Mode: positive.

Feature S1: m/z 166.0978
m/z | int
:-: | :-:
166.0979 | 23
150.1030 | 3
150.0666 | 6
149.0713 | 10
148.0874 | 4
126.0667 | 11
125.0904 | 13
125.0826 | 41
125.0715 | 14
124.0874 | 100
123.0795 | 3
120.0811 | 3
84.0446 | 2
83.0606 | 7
C8H12N3O+; most likely C8H11N3O as [M+H]+. No structure assigned. Retention 7.1 min.
Peaks:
  83.0606 C4H7N2+ (loss of C4H5NO)
  124.0874 C6H10N3+ (loss of C2H2O)
  125.0715 C6H9N2O+ (loss of C2H3N)
  126.0667 C5H8N3O+ (loss of C3H4)
  149.0713 C8H9N2O+ (loss of NH3)
  150.0666 C7H8N3O+ (loss of CH4)
  166.0979 C8H12N3O+ precursor
Possible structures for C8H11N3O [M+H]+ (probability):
  N-(2,5-dimethylpyrimidin-4-yl)acetamide, CC(=O)Nc1nc(C)ncc1C (in silico) (9%)
  CC(=O)Nc1cnc(C)nc1C (in silico) (4%)
  CC(=O)Nc1nc(C)cnc1C (in silico) (4%)
  something else (83%)

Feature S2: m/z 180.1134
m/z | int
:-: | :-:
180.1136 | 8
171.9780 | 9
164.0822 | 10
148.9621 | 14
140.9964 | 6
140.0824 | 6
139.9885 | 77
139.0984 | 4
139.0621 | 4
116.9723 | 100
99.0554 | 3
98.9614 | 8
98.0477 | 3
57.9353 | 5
Best ion formula, uncertain: C9H14N3O+. Another ion of the same compound would help confirm this. Much of the strong signal is not assigned to this ion. Retention 7.1 min.

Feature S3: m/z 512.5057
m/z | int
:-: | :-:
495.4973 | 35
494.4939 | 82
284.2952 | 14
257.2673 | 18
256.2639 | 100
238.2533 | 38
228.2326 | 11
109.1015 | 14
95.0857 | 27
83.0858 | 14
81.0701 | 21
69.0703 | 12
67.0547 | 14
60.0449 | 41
A weak lead: Cer 32:0;O2, C32H65NO3, [M+H]+. Retention 7.2 min.
Peaks:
  60.0449 C2H6NO+
  67.0547 C5H7+
  69.0703 C5H9+
  81.0701 C6H9+
  83.0858 C6H11+
  95.0857 C7H11+
  109.1015 C8H13+
  228.2326 C14H30NO+
  238.2533 C16H32N+
  256.2639 C16H34NO+
  284.2952 C18H38NO+
  494.4939 C32H64NO2+ (loss of H2O)

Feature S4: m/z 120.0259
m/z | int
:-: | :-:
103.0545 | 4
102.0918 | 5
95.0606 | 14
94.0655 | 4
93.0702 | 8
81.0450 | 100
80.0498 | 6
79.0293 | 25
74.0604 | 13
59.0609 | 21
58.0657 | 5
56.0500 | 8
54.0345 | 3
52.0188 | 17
No annotation. Retention 7.2 min.

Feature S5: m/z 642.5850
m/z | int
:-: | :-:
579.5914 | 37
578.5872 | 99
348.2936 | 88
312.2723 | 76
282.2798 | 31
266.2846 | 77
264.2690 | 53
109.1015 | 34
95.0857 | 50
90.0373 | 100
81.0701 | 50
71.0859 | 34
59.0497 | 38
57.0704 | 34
C39H80NO3S+; most likely C39H79NO3S as [M+H]+. No structure assigned. Retention 7.2 min.
Peaks:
  57.0704 C4H9+
  59.0497 C3H7O+
  71.0859 C5H11+
  81.0701 C6H9+
  90.0373 C3H8NS+
  95.0857 C7H11+
  109.1015 C8H13+
  264.2690 C18H34N+
  266.2846 C18H36N+
  282.2798 C18H36NO+
  312.2723 C19H38NS+
  348.2936 C19H42NO2S+
  578.5872 C38H76NO2+ (loss of CH4OS)

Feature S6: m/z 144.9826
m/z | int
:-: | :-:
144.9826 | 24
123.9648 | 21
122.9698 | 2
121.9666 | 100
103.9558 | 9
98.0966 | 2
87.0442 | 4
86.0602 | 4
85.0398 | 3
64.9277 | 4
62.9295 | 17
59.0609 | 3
Likely inorganic or metal-containing ion. Retention 7.2 min.

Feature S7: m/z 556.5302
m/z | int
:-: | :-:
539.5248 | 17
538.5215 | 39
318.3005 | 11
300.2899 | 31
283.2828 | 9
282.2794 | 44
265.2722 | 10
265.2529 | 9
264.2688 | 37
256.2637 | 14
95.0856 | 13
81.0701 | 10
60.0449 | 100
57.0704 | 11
Probably Cer 34:0;O3, C34H69NO4, as [M+H]+. Retention 7.2 min.
Peaks:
  57.0704 C4H9+
  60.0449 C2H6NO+
  81.0701 C6H9+
  95.0856 C7H11+
  256.2637 C16H34NO+
  264.2688 C18H34N+
  265.2529 C18H33O+
  282.2794 C18H36NO+
  300.2899 C18H38NO2+
  318.3005 C18H40NO3+
  538.5215 C34H68NO3+ (loss of H2O)

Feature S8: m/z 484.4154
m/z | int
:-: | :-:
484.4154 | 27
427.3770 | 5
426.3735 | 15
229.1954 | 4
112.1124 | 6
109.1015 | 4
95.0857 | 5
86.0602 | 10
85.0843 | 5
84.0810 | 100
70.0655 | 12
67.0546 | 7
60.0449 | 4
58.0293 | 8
Best ion formula, uncertain: C32H54NO2+. Retention 7.2 min.
Peaks:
  58.0293 C2H4NO+
  67.0546 C5H7+
  70.0655 C4H8N+
  84.0810 C5H10N+
  86.0602 C4H8NO+
  95.0857 C7H11+
  109.1015 C8H13+
  112.1124 C7H14N+
  426.3735 C29H48NO+ (loss of C3H6O)
  484.4154 C32H54NO2+ precursor

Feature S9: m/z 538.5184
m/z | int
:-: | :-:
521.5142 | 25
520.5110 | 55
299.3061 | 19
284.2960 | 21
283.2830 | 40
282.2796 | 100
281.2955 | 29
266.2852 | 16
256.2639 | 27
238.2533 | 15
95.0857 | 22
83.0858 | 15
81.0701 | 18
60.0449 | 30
Best ion formula, uncertain: C34H68NO3+. A better scan would help confirm this. Retention 7.2 min.
Peaks:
  60.0449 C2H6NO+
  81.0701 C6H9+
  83.0858 C6H11+
  95.0857 C7H11+
  238.2533 C16H32N+
  256.2639 C16H34NO+
  266.2852 C18H36N+
  282.2796 C18H36NO+
  284.2960 C18H38NO+
  520.5110 C34H66NO2+ (loss of H2O)

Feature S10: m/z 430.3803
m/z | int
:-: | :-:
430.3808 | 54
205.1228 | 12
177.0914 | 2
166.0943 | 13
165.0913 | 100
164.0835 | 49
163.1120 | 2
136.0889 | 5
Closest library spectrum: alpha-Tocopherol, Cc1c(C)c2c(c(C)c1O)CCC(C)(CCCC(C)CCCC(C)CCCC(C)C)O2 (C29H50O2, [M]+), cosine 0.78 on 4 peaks; too weak to name it. Retention 7.2 min.

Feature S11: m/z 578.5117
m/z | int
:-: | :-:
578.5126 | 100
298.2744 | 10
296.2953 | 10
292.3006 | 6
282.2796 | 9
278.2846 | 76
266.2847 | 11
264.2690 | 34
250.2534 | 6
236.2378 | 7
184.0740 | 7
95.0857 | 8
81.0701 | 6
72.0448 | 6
A weak lead: Cer 34:0;O3, C34H69NO4, [M+Na]+. Another ion of the same compound would help confirm this. Retention 7.3 min.
Peaks:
  72.0448 C3H6NO+
  81.0701 C6H9+
  95.0857 C7H11+
  236.2378 C16H30N+
  250.2534 C17H32N+
  264.2690 C18H34N+
  266.2847 C18H36N+
  278.2846 C19H36N+
  282.2796 C18H36NO+
  292.3006 C20H38N+
  296.2953 C19H38NO+
  298.2744 C18H36NO2+
  578.5126 C34H69NNaO4+ precursor

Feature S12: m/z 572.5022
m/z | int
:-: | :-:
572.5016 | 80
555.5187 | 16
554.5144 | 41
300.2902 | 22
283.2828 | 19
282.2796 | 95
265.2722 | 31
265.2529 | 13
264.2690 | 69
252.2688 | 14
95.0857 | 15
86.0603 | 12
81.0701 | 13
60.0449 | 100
Probably Cer 35:2;O2, C35H67NO3, as [M+Na]+. Another ion of the same compound would help confirm this. Retention 7.3 min.
Peaks:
  60.0449 C2H6NO+
  81.0701 C6H9+
  86.0603 C4H8NO+
  95.0857 C7H11+
  252.2688 C17H34N+
  264.2690 C18H34N+
  265.2529 C18H33O+
  282.2796 C18H36NO+
  300.2902 C18H38NO2+
  572.5016 C35H67NNaO3+ precursor

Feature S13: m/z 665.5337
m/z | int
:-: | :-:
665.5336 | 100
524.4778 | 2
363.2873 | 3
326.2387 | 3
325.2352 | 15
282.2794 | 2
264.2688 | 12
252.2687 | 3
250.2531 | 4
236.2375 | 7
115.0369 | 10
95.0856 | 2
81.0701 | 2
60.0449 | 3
Best ion formula, uncertain: C38H74NaO7+. A better scan would help confirm this. Retention 7.3 min.

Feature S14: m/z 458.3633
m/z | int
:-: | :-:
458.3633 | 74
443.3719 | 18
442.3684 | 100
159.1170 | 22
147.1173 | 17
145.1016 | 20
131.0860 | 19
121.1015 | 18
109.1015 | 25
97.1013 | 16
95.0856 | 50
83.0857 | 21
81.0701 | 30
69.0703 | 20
Composition C29H48NO3+; not identified further. Retention 7.3 min.
Peaks:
  69.0703 C5H9+
  81.0701 C6H9+
  83.0857 C6H11+
  95.0856 C7H11+
  97.1013 C7H13+
  109.1015 C8H13+
  121.1015 C9H13+
  131.0860 C10H11+
  145.1016 C11H13+
  147.1173 C11H15+
  159.1170 C12H15+
  458.3633 C29H48NO3+ precursor

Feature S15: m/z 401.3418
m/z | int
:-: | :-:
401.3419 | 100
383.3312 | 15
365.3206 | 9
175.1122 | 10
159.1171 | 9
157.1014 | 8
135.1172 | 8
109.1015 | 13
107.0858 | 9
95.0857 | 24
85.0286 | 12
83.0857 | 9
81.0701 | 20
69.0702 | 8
[M+H]+ of C27H44O2; probably 7-Oxocholesterol, CC(C)CCCC(C)C1CCC2C3C(=O)C=C4CC(O)CCC4(C)C3CCC12C or a near isomer. Likely class: Steroids and steroid derivatives. Retention 7.3 min.
Peaks:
  69.0702 C5H9+
  81.0701 C6H9+
  83.0857 C6H11+
  85.0286 C4H5O2+
  95.0857 C7H11+
  107.0858 C8H11+
  109.1015 C8H13+
  135.1172 C10H15+
  157.1014 C12H13+
  159.1171 C12H15+
  175.1122 C12H15O+
  365.3206 C27H41+ (loss of 2 H2O)
  383.3312 C27H43O+ (loss of H2O)
  401.3419 C27H45O2+ precursor
Possible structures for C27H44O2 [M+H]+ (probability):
  7-Oxocholesterol, CC(C)CCCC(C)C1CCC2C3C(=O)C=C4CC(O)CCC4(C)C3CCC12C (45%)
  CC(C)CCCC(C)C1CCC2C3C(=O)C4OC45CCCCC5(C)C3CCC12C (6%)
  7-Dehydrocholesterol 5,6-oxide, CC(C)CCCC(C)C1CCC2C3=CC4OC45CC(O)CCC5(C)C3CCC21C (4%)
  something else (45%)

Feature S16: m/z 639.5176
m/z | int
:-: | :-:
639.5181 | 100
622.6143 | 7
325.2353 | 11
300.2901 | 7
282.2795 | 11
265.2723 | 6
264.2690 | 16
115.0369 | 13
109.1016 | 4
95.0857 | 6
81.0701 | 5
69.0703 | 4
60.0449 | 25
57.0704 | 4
Small ions: 109.1016 C8H13+, 95.0857 C7H11+, 81.0701 C6H9+, 69.0703 C5H9+, 60.0449 C2H6NO+, 57.0704 C4H9+. Retention 7.3 min.

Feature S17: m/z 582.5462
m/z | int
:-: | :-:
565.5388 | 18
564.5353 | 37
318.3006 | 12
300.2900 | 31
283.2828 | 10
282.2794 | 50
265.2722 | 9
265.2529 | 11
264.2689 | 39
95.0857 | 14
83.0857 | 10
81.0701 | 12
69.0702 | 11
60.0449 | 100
A weak lead: Cer 36:1;O3, C36H71NO4, [M+H]+. Retention 7.3 min.
Peaks:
  60.0449 C2H6NO+
  69.0702 C5H9+
  81.0701 C6H9+
  83.0857 C6H11+
  95.0857 C7H11+
  264.2689 C18H34N+
  265.2529 C18H33O+
  282.2794 C18H36NO+
  300.2900 C18H38NO2+
  318.3006 C18H40NO3+
  564.5353 C36H70NO3+ (loss of H2O)

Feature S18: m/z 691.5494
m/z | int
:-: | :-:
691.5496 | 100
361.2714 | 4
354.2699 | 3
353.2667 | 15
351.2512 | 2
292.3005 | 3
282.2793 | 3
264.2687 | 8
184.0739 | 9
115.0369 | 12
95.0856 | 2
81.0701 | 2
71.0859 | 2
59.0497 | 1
Small ions: 95.0856 C7H11+, 81.0701 C6H9+, 71.0859 C5H11+, 59.0497 C3H7O+. Retention 7.3 min.

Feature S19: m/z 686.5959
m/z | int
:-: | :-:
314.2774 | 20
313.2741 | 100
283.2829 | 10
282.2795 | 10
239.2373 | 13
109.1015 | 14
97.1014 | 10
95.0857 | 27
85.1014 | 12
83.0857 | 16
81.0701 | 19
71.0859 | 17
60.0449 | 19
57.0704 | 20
C40H80NO7+; most likely C40H76O7 as [M+NH4]+. No structure assigned. Retention 7.4 min.
Peaks:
  57.0704 C4H9+
  71.0859 C5H11+
  81.0701 C6H9+
  83.0857 C6H11+
  85.1014 C6H13+
  95.0857 C7H11+
  97.1014 C7H13+
  109.1015 C8H13+
  239.2373 C16H31O+
  282.2795 C18H36NO+
  313.2741 C19H37O3+

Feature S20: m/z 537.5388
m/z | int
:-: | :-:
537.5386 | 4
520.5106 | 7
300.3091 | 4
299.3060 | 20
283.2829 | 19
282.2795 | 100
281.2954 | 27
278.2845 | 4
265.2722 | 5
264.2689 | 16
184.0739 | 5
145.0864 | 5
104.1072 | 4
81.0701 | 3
Best ion formula, uncertain: C34H69N2O2+. Retention 7.4 min.
Peaks:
  104.1072 C5H14NO+
  264.2689 C18H34N+
  278.2845 C19H36N+
  281.2954 C18H37N2+
  282.2795 C18H36NO+
  299.3060 C18H39N2O+
  520.5106 C34H66NO2+ (loss of NH3)
  537.5386 C34H69N2O2+ precursor
Possible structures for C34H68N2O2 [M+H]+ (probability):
  N-[2-(hexadecanoylamino)ethyl]hexadecanamide, CCCCCCCCCCCCCCCC(=O)NCCNC(=O)CCCCCCCCCCCCCCC (33%)
  N-(2-aminoethyl)-N-hexadecanoylhexadecanamide, CCCCCCCCCCCCCCCC(=O)N(CCN)C(=O)CCCCCCCCCCCCCCC (4%)
  something else (63%)

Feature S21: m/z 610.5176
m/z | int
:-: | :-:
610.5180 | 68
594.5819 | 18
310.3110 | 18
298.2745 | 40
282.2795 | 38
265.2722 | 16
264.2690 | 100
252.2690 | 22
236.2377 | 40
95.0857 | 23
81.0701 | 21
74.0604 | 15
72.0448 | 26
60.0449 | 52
Probably Cer 38:4;O2, C38H69NO3, as [M+Na]+. Another ion of the same compound would help confirm this. Retention 7.4 min.
Peaks:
  60.0449 C2H6NO+
  72.0448 C3H6NO+
  74.0604 C3H8NO+
  81.0701 C6H9+
  95.0857 C7H11+
  236.2377 C16H30N+
  252.2690 C17H34N+
  264.2690 C18H34N+
  282.2795 C18H36NO+
  298.2745 C18H36NO2+
  310.3110 C20H40NO+
  610.5180 C38H69NNaO3+ precursor

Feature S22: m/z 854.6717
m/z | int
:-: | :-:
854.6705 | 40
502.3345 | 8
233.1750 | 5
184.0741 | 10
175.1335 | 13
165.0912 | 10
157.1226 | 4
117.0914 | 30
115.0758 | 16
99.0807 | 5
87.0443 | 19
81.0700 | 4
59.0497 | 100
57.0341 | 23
Probably HexCer 41:0;O4, C47H93NO10, as [M+Na]+. Another ion of the same compound would help confirm this. Retention 7.4 min.
Peaks:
  57.0341 C3H5O+
  59.0497 C3H7O+
  81.0700 C6H9+
  87.0443 C4H7O2+
  99.0807 C6H11O+
  115.0758 C6H11O2+
  117.0914 C6H13O2+
  165.0912 C10H13O2+
  175.1335 C9H19O3+
  233.1750 C12H25O4+
  502.3345 C24H49NNaO8+
  854.6705 C47H93NNaO10+ precursor

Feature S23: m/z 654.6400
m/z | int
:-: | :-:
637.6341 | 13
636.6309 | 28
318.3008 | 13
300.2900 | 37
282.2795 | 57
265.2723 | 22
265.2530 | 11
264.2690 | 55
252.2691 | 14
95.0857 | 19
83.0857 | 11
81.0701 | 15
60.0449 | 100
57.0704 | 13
A weak lead: Cer 41:0;O3, C41H83NO4, [M+H]+. Retention 7.4 min.
Peaks:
  57.0704 C4H9+
  60.0449 C2H6NO+
  81.0701 C6H9+
  83.0857 C6H11+
  95.0857 C7H11+
  252.2691 C17H34N+
  264.2690 C18H34N+
  265.2530 C18H33O+
  282.2795 C18H36NO+
  300.2900 C18H38NO2+
  318.3008 C18H40NO3+
  636.6309 C41H82NO3+ (loss of H2O)

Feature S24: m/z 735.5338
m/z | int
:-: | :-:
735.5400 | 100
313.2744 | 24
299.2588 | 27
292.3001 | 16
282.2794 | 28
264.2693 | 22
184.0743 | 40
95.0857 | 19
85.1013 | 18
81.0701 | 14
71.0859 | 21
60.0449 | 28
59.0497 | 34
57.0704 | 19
Small ions: 95.0857 C7H11+, 85.1013 C6H13+, 81.0701 C6H9+, 71.0859 C5H11+, 60.0449 C2H6NO+, 59.0497 C3H7O+, 57.0704 C4H9+. Retention 7.4 min.

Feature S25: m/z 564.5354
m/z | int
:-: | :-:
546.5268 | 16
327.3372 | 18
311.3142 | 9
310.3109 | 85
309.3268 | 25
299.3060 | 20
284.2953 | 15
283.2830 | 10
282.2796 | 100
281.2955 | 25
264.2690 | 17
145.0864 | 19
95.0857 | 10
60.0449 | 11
C36H70NO3+; most likely C36H69NO3 as [M+H]+. No structure assigned. Retention 7.4 min.
Peaks:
  60.0449 C2H6NO+
  95.0857 C7H11+
  145.0864 C7H13O3+
  264.2690 C18H34N+
  282.2796 C18H36NO+
  284.2953 C18H38NO+
  310.3109 C20H40NO+
  546.5268 C36H68NO2+ (loss of H2O)

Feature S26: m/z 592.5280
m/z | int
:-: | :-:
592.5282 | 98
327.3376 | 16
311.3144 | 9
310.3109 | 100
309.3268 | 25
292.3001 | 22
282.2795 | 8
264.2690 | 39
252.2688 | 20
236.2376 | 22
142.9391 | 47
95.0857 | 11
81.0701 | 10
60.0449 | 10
Probably Cer 35:0;O3, C35H71NO4, as [M+Na]+. Another ion of the same compound would help confirm this. Retention 7.4 min.
Peaks:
  60.0449 C2H6NO+
  81.0701 C6H9+
  95.0857 C7H11+
  236.2376 C16H30N+
  252.2688 C17H34N+
  264.2690 C18H34N+
  282.2795 C18H36NO+
  292.3001 C20H38N+
  310.3109 C20H40NO+
  592.5282 C35H71NNaO4+ precursor

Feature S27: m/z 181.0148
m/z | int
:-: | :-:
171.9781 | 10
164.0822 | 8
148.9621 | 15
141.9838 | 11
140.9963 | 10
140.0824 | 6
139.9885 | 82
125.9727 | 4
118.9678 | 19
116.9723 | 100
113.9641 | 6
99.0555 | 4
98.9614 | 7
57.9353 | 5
Likely inorganic or metal-containing ion. Retention 7.4 min.

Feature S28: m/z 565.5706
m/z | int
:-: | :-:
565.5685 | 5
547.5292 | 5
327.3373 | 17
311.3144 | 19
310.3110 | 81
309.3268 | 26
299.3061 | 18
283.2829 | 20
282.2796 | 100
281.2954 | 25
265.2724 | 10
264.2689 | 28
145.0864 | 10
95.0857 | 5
[M+H]+ of C36H72N2O2; probably N-[2-(hexadecanoylamino)ethyl]octadecanamide, CCCCCCCCCCCCCCCCCC(=O)NCCNC(=O)CCCCCCCCCCCCCCC or a near isomer. Retention 7.4 min.
Peaks:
  95.0857 C7H11+
  264.2689 C18H34N+
  281.2954 C18H37N2+
  282.2796 C18H36NO+
  299.3061 C18H39N2O+
  309.3268 C20H41N2+
  310.3110 C20H40NO+
  327.3373 C20H43N2O+
  565.5685 C36H73N2O2+ precursor
Possible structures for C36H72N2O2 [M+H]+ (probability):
  N-[2-(hexadecanoylamino)ethyl]octadecanamide, CCCCCCCCCCCCCCCCCC(=O)NCCNC(=O)CCCCCCCCCCCCCCC (71%)
  something else (29%)

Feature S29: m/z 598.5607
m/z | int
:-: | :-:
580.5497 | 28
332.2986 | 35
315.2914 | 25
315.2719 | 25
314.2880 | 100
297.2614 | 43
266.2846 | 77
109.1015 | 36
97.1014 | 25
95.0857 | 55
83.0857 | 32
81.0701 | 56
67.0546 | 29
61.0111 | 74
Best ion formula, uncertain: C37H76NO2S+. Retention 7.4 min.
Peaks:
  61.0111 C2H5S+
  67.0546 C5H7+
  81.0701 C6H9+
  83.0857 C6H11+
  95.0857 C7H11+
  97.1014 C7H13+
  109.1015 C8H13+
  266.2846 C18H36N+
  297.2614 C19H37S+
  314.2880 C19H40NS+
  315.2719 C19H39OS+
  332.2986 C19H42NOS+
  580.5497 C37H74NOS+ (loss of H2O)

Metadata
Organism or sample type: Mus musculus
Instrument: Q-Exactive
This injection: material: feces
Study: assorted dataset
MassIVE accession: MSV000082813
